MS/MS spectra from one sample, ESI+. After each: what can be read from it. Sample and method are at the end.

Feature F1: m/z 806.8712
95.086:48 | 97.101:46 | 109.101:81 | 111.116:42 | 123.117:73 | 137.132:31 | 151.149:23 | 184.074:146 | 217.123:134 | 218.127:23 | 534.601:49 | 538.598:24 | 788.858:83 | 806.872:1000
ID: Fragments with one fitting formula: 137.132 C10H17+, 123.117 C9H15+, 111.116 C8H15+, 109.101 C8H13+, 97.101 C7H13+, 95.086 C7H11+. tR 72.4 min.

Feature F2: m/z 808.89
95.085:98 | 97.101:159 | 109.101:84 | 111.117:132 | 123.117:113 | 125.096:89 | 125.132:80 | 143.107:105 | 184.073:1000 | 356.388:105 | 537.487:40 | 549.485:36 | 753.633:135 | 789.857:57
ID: Fragments with one fitting formula: 125.132 C9H17+, 123.117 C9H15+, 111.117 C8H15+, 109.101 C8H13+, 97.101 C7H13+, 95.085 C7H11+. tR 72.5 min.

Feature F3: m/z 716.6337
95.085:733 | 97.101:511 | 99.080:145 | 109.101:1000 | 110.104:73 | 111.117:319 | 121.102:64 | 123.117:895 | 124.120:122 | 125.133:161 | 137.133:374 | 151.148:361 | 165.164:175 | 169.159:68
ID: Fragments with one fitting formula: 169.159 C11H21O+, 165.164 C12H21+, 151.148 C11H19+, 137.133 C10H17+, 125.133 C9H17+, 123.117 C9H15+, 121.102 C9H13+, 111.117 C8H15+, 109.101 C8H13+, 97.101 C7H13+, 95.085 C7H11+. tR 73.0 min.

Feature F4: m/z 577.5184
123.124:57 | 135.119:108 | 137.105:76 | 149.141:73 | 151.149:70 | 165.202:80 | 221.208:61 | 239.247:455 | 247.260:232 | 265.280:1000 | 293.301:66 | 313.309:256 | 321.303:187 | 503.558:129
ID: Fragments with one fitting formula: 151.149 C11H19+, 149.141 C5H17N4O+. tR 72.1 min.

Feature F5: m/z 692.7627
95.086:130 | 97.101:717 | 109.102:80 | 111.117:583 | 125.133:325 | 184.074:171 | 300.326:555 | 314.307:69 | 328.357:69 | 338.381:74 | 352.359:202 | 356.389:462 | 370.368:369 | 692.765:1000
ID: Likely inorganic or metal-containing ion. This scan alone may not settle the call. Estimated probability 0.78. tR 71.9 min.

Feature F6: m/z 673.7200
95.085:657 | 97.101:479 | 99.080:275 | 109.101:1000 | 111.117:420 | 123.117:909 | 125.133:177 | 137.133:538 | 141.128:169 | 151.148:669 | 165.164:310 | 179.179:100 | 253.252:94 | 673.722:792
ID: Fragments with one fitting formula: 165.164 C12H21+, 151.148 C11H19+, 141.128 C9H17O+, 137.133 C10H17+, 125.133 C9H17+, 123.117 C9H15+, 111.117 C8H15+, 109.101 C8H13+, 97.101 C7H13+, 95.085 C7H11+. tR 72.1 min.

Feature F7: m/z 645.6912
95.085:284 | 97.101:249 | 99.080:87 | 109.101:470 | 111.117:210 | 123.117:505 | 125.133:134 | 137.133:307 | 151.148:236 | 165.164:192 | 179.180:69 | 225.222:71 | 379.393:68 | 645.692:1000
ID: Fragments with one fitting formula: 165.164 C12H21+, 151.148 C11H19+, 137.133 C10H17+, 125.133 C9H17+, 123.117 C9H15+, 111.117 C8H15+, 109.101 C8H13+, 97.101 C7H13+, 95.085 C7H11+. tR 71.3 min.

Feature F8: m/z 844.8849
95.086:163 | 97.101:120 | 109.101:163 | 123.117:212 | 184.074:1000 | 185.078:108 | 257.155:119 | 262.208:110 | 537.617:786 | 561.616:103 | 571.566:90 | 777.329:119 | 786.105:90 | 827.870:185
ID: Fragments with one fitting formula: 123.117 C9H15+, 109.101 C8H13+, 97.101 C7H13+, 95.086 C7H11+. tR 72.8 min.

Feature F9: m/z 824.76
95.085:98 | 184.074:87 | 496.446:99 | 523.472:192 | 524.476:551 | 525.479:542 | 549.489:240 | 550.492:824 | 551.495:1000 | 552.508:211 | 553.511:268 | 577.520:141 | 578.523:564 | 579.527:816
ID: Best ion formula, uncertain: C51H100NO6+. The selected precursor is its M+2 isotope peak. tR 71.3 min.

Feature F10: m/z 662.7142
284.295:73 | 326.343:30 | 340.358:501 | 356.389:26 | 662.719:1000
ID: Unassigned. tR 71.7 min.

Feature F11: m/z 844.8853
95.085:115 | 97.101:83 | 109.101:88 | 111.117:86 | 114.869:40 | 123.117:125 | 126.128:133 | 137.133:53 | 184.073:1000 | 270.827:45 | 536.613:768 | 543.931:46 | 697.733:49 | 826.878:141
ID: Fragments with one fitting formula: 137.133 C10H17+, 126.128 C8H16N+, 123.117 C9H15+, 111.117 C8H15+, 109.101 C8H13+, 97.101 C7H13+, 95.085 C7H11+. tR 72.8 min.

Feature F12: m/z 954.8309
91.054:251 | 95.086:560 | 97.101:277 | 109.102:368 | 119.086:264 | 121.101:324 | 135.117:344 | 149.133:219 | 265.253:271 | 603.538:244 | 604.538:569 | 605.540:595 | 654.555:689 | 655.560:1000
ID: Fragments with one fitting formula: 149.133 C11H17+, 135.117 C10H15+, 121.101 C9H13+, 119.086 C9H11+, 109.102 C8H13+, 97.101 C7H13+, 95.086 C7H11+, 91.054 C7H7+. tR 71.8 min.

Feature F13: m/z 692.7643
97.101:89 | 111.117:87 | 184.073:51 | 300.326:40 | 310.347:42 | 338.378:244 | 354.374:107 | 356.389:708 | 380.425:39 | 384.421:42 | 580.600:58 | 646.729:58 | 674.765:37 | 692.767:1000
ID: Likely inorganic or metal-containing ion. This scan alone may not settle the call. Estimated probability 0.78. tR 73.0 min.

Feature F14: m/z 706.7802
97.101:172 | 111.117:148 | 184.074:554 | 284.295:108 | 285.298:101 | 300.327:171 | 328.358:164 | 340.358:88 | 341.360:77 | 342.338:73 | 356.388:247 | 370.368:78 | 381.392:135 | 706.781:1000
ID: Fragments with one fitting formula: 111.117 C8H15+, 97.101 C7H13+. tR 72.5 min.

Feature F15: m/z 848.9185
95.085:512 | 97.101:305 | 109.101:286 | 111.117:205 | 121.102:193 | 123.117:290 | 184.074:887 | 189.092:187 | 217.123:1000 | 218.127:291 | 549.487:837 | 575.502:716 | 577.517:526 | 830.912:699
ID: Fragments with one fitting formula: 123.117 C9H15+, 121.102 C9H13+, 111.117 C8H15+, 109.101 C8H13+, 97.101 C7H13+, 95.085 C7H11+. tR 73.1 min.

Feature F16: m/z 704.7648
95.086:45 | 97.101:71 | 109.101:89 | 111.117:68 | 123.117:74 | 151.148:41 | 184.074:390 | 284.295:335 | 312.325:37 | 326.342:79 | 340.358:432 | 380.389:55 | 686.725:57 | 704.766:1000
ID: Fragments with one fitting formula: 151.148 C11H19+, 123.117 C9H15+, 111.117 C8H15+, 109.101 C8H13+, 97.101 C7H13+, 95.086 C7H11+. tR 72.7 min.

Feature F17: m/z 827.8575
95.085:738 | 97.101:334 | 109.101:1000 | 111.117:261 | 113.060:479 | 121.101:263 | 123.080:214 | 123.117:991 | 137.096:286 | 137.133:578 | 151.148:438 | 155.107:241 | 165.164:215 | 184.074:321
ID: Fragments with one fitting formula: 165.164 C12H21+, 151.148 C11H19+, 137.133 C10H17+, 123.117 C9H15+, 121.101 C9H13+, 111.117 C8H15+, 109.101 C8H13+, 97.101 C7H13+, 95.085 C7H11+. tR 72.9 min.

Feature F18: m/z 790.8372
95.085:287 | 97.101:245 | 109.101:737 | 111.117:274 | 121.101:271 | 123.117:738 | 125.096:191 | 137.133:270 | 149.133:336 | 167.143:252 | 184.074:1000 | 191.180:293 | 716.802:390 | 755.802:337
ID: Fragments with one fitting formula: 149.133 C11H17+, 137.133 C10H17+, 123.117 C9H15+, 121.101 C9H13+, 111.117 C8H15+, 109.101 C8H13+, 97.101 C7H13+, 95.085 C7H11+. tR 72.3 min.

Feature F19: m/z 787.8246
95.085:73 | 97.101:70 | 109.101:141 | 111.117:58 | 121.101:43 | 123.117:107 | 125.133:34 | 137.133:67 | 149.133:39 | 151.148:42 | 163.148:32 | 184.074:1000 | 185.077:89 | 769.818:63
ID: Fragments with one fitting formula: 137.133 C10H17+, 123.117 C9H15+, 111.117 C8H15+, 109.101 C8H13+, 97.101 C7H13+, 95.085 C7H11+. tR 72.6 min.

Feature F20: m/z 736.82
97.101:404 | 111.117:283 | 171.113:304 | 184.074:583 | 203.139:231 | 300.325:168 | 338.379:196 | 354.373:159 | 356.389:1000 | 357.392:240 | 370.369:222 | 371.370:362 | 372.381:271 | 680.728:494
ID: Fragments with one fitting formula: 111.117 C8H15+, 97.101 C7H13+. tR 73.0 min.

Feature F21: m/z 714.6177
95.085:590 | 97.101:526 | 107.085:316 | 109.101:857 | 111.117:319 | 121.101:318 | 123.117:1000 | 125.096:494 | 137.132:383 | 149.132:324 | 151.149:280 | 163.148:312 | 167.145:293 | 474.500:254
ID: Fragments with one fitting formula: 163.148 C12H19+, 151.149 C11H19+, 149.132 C11H17+, 137.132 C10H17+, 125.096 C8H13O+, 123.117 C9H15+, 121.101 C9H13+, 111.117 C8H15+, 109.101 C8H13+, 107.085 C8H11+, 97.101 C7H13+, 95.085 C7H11+. tR 72.4 min.

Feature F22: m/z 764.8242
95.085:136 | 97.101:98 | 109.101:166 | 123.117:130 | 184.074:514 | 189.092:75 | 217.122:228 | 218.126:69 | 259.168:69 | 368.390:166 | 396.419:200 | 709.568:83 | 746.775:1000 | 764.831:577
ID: Fragments with one fitting formula: 123.117 C9H15+, 109.101 C8H13+, 97.101 C7H13+, 95.085 C7H11+. tR 71.4 min.

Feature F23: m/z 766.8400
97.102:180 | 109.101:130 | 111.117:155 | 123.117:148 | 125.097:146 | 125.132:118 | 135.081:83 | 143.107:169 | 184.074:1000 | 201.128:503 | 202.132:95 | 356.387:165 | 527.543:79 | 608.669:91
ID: Fragments with one fitting formula: 135.081 C9H11O+, 125.132 C9H17+, 125.097 C8H13O+, 123.117 C9H15+, 111.117 C8H15+, 109.101 C8H13+, 97.102 C7H13+. tR 71.8 min.

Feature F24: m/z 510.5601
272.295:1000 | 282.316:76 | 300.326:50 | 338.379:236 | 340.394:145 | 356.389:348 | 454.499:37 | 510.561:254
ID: No annotation. tR 72.2 min.

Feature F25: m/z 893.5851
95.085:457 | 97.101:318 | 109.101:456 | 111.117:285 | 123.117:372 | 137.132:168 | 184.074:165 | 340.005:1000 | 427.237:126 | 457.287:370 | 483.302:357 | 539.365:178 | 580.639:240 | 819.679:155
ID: Fragments with one fitting formula: 137.132 C10H17+, 123.117 C9H15+, 111.117 C8H15+, 109.101 C8H13+, 97.101 C7H13+, 95.085 C7H11+. tR 71.4 min.

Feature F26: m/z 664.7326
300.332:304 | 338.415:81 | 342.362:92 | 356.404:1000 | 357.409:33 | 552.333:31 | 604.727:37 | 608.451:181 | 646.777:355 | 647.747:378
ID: Likely inorganic or metal-containing ion. This scan alone may not settle the call. Estimated probability 0.69. tR 71.3 min.

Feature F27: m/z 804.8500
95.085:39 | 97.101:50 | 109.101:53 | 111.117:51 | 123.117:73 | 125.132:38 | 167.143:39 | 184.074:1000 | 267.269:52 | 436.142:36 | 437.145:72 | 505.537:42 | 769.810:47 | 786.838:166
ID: Fragments with one fitting formula: 123.117 C9H15+, 111.117 C8H15+, 109.101 C8H13+, 97.101 C7H13+. tR 72.5 min.

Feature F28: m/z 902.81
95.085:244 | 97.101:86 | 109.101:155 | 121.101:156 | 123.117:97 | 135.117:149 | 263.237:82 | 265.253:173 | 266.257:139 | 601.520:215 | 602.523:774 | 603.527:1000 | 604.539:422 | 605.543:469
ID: Fragments with one fitting formula: 135.117 C10H15+, 123.117 C9H15+, 121.101 C9H13+, 109.101 C8H13+, 97.101 C7H13+, 95.085 C7H11+. tR 71.5 min.

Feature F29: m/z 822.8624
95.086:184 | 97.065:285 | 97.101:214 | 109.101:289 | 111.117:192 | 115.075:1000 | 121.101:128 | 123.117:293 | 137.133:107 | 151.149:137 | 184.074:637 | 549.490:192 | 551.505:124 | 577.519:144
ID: Fragments with one fitting formula: 151.149 C11H19+, 137.133 C10H17+, 123.117 C9H15+, 121.101 C9H13+, 111.117 C8H15+, 109.101 C8H13+, 97.101 C7H13+, 95.086 C7H11+. tR 72.2 min.

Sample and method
Species: Homo sapiens
Mass spectrometer: LTQ Orbitrap Velos
Method: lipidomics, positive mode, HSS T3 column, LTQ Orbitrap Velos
Treatment: mock infection
Time: 36 h
Extract: MPLEx chloroform phase (lipids)
Material: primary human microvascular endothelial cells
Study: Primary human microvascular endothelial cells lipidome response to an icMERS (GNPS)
